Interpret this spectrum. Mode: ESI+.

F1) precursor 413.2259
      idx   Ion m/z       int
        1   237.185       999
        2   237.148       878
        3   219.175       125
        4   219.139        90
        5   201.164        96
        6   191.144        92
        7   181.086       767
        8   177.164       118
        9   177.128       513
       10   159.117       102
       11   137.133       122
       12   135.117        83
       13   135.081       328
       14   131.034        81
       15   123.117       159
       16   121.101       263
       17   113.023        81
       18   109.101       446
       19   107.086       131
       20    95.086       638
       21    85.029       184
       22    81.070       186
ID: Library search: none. Formula: undetermined. Fragments with one fitting formula: 159.117 C12H15+, 137.133 C10H17+, 135.117 C10H15+, 135.081 C9H11O+, 123.117 C9H15+, 121.101 C9H13+, 113.023 C5H5O3+, 109.101 C8H13+, 107.086 C8H11+, 95.086 C7H11+, 85.029 C4H5O2+, 81.070 C6H9+. Observed at 3.4 min.

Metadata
Organism: Homo sapiens
Acquired on: Q Exactive
Study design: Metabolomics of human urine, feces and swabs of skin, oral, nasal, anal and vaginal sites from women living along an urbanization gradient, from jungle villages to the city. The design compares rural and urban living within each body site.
Sample metadata: material: urine; extract: methanol; clinical group: healthy; method: C18 positive ESI, Q Exactive
Title: Amerindians UrbanizationGradient
Accession: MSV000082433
